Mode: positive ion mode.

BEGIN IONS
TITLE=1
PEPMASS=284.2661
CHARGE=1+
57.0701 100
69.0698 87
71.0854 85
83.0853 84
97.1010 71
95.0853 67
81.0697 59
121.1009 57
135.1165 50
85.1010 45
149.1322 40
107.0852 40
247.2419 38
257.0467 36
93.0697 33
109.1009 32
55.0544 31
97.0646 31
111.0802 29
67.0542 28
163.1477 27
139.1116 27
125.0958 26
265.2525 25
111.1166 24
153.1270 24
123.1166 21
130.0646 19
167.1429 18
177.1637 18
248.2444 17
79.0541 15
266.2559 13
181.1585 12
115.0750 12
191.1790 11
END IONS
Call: Losses from the precursor: H2O to 266.2559. Low-mass fragments fit 83.0853 C6H11+, 81.0697 C6H9+, 79.0541 C6H7+, 71.0854 C5H11+, 69.0698 C5H9+, 67.0542 C5H7+, 57.0701 C4H9+, 55.0544 C4H7+. No formula scored well. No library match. Retention 114 s.

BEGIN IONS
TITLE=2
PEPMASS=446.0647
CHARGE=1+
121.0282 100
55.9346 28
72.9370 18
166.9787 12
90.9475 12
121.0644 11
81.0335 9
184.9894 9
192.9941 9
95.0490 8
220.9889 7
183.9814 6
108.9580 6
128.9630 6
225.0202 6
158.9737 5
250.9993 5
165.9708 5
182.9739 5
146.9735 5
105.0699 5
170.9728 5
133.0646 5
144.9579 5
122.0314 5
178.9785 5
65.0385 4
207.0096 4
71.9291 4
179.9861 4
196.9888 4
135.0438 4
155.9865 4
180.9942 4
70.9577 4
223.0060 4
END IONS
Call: Low-mass fragments fit 121.0644 C8H9O+, 95.0490 C6H7O+, 81.0335 C5H5O+. Candidate ion formulas, none certain: C19H16N3O8S+ (73% of fragment height). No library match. Retention 121 s.

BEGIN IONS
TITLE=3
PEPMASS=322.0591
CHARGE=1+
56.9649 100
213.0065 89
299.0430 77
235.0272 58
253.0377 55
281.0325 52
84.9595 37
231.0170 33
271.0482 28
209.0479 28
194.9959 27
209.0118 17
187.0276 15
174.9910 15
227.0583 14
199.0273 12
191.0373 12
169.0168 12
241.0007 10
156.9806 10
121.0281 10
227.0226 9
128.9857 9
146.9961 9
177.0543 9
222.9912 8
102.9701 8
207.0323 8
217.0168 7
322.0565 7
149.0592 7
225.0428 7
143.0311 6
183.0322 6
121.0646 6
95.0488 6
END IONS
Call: Likely calcium adduct ion: CaC13H16NO6+. (p = 0.72). Retention 121 s.

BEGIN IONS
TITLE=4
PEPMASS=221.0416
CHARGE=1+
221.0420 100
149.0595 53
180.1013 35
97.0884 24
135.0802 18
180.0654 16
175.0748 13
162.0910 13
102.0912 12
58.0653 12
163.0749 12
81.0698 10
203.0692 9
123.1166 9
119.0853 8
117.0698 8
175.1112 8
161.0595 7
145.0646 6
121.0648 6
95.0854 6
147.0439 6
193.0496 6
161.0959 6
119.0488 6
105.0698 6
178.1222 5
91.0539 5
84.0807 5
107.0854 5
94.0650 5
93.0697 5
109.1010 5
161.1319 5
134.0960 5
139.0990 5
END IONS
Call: Tentative composition C9H10NaO5+. This scan alone may not settle the call. Retention 115 s.

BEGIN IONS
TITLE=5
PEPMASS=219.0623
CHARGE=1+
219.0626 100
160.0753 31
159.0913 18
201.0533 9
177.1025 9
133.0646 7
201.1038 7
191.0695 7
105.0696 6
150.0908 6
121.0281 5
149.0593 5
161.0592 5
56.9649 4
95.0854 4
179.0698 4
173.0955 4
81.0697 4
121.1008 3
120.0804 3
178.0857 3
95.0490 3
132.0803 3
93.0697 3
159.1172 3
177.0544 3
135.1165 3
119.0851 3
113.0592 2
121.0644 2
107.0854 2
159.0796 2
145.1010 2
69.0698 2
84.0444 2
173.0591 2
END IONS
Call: Low-mass fragments fit 121.0644 C8H9O+, 119.0851 C9H11+, 113.0592 C6H9O2+, 105.0696 C8H9+, 95.0854 C7H11+, 95.0490 C6H7O+, 93.0697 C7H9+, 81.0697 C6H9+. No formula scored well. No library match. Retention 122 s.

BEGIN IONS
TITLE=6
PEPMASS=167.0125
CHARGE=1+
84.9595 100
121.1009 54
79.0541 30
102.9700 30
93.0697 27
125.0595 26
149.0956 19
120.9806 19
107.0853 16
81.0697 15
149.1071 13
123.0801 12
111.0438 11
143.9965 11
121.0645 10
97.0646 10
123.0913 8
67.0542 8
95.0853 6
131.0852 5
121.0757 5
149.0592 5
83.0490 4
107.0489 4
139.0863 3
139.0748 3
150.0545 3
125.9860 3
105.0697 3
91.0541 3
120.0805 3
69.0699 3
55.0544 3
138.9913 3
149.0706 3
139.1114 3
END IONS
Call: Likely calcium adduct ion: CaC5H7N2O2+. This scan alone may not settle the call. (p = 0.87). Retention 116 s.

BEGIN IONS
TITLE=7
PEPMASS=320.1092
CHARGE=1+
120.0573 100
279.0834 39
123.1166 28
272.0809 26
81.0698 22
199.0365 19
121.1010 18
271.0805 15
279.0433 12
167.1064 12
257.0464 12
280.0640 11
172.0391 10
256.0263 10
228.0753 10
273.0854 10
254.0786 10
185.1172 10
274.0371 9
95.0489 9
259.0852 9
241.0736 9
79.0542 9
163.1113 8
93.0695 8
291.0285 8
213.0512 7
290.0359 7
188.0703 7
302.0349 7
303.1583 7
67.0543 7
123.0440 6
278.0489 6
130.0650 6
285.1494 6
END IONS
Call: C14H19NNaO6+; most likely C14H19NO6 as [M+Na]+. No structure assigned. This scan alone may not settle the call. (p = 0.73). Retention 114 s.

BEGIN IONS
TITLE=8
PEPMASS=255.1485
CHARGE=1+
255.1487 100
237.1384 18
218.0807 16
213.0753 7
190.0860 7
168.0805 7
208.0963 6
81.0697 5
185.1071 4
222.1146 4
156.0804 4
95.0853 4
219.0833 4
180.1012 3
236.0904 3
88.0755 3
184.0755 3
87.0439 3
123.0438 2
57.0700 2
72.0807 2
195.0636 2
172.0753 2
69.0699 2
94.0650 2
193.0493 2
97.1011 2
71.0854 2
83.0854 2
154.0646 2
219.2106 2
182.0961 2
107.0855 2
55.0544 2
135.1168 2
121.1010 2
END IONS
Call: Losses from the precursor: H2O to 237.1384. Fragments: 237.1384 C16H17N2+, 185.1071 C12H13N2+, 168.0805 C12H10N+, 81.0697 C6H9+. C16H19N2O+; most likely C16H18N2O as [M+H]+. No structure assigned. (p = 0.78). Retention 114 s.
Candidates for C16H18N2O [M+H]+, with the chance of each: Epoxyagroclavine, CN1CC2(C)OC2C2c3cccc4[nH]cc(c34)CC21 (0.13) | Setoclavine, CN1CC(C)(O)C=C2c3cccc4[nH]cc(c34)CC21 (0.03) | other (0.84)

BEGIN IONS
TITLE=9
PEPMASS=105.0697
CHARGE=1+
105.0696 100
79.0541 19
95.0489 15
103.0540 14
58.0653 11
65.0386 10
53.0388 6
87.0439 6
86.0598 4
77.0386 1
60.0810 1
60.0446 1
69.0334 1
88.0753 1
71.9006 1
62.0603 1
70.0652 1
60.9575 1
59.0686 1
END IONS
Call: Assigned ions: 79.0541 C6H7+, 65.0386 C5H5+, 53.0388 C4H5+. Ion formula C8H9+; adduct and structure open. Retention 113 s.

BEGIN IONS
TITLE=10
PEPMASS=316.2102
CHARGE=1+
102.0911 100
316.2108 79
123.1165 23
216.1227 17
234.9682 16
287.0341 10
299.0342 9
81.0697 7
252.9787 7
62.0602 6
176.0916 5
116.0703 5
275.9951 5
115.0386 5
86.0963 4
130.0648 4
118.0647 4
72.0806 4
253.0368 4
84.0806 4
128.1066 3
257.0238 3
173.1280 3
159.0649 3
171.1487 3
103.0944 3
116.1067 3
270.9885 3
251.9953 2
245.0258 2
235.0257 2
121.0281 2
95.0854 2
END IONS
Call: Tentative composition C16H30NO5+. This scan alone may not settle the call. (p = 0.62). Retention 119 s.
Candidates for C16H29NO5 [M+H]+, with the chance of each: COC(=O)CCC(=O)OCCN1C(C)(C)CC(O)CC1(C)C (0.11) | other (0.89)

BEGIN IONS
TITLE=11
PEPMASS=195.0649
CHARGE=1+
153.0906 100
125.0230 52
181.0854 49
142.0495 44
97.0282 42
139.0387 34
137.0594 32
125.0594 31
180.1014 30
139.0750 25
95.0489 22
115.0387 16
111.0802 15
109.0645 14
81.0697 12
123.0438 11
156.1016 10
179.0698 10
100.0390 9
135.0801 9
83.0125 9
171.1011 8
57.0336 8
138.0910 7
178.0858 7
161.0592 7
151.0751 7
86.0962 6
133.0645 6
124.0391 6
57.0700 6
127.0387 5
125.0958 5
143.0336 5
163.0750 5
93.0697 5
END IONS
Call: Losses from the precursor: C3H2O3 to 109.0645. Fragments: 139.0387 C7H7O3+, 125.0230 C6H5O3+, 97.0282 C5H5O2+. C10H11O4+; most likely C10H10O4 as [M+H]+. No structure assigned. (p = 0.79). Retention 119 s.

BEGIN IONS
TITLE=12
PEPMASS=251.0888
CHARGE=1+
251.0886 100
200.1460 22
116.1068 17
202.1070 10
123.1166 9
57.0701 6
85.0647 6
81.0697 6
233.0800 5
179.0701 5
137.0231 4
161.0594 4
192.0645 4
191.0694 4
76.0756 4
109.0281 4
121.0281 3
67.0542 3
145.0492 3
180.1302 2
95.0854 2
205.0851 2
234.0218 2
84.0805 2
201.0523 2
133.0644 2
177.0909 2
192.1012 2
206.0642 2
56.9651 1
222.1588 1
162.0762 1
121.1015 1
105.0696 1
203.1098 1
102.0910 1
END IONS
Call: Ion formula C11H16NaO5+; adduct and structure open. This scan alone may not settle the call. Retention 124 s.

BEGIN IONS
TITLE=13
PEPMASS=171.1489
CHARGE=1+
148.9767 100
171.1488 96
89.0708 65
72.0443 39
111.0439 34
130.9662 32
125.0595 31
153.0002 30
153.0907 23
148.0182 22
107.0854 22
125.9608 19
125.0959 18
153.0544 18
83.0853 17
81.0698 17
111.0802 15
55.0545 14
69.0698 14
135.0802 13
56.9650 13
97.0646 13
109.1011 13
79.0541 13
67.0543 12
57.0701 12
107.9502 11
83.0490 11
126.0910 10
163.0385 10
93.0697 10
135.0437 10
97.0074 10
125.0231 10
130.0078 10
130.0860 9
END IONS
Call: Losses from the precursor: C2H7N to 126.0910. Fragments: 125.0959 C8H13O+, 107.0854 C8H11+, 89.0708 C3H9N2O+, 83.0853 C6H11+, 81.0698 C6H9+, 72.0443 C3H6NO+. Tentative composition C9H19N2O+. Retention 115 s.

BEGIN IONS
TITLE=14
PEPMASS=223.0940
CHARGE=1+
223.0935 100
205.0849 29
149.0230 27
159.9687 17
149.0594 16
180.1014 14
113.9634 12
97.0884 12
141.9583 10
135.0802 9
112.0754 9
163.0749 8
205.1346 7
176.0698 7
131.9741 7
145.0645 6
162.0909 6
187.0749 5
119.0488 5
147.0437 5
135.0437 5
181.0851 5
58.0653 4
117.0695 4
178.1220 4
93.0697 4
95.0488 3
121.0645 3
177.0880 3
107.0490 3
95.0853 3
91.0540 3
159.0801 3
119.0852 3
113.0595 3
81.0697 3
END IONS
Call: Losses from the precursor: CH2O2 to 177.0880. Tentative composition C10H16NaO4+. This scan alone may not settle the call. Retention 123 s.

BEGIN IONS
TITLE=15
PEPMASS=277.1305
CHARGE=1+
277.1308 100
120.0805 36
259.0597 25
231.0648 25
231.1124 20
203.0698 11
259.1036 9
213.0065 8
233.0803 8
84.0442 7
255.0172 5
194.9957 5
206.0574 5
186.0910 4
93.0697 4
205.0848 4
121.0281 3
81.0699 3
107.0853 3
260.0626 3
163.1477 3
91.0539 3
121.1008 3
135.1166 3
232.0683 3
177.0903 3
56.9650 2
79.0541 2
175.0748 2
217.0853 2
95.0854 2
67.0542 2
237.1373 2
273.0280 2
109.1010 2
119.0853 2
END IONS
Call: C16H18N2NaO+; most likely C16H18N2O as [M+Na]+. No structure assigned. This ion alone may not settle the call. (p = 0.72). Retention 123 s.

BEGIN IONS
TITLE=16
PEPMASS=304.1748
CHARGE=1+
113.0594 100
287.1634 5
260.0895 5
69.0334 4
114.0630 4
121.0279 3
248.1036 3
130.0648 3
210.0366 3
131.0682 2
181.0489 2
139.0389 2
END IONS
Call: Tentatively C=C(C)C(=O)OCCOCCOCCOC(=O)C(=C)C or a related isomer (C14H22O6, [M+NH4]+). (p = 0.52). Retention 122 s.
Candidates for C14H22O6 [M+NH4]+, with the chance of each: C=C(C)C(=O)OCCOCCOCCOC(=O)C(=C)C (0.42) | other (0.58)

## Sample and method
Instrument: Q Exactive
Run type: pooled QC
Method: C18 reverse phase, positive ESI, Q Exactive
Study: Chemical and Genetic Fungal Diversity
Repository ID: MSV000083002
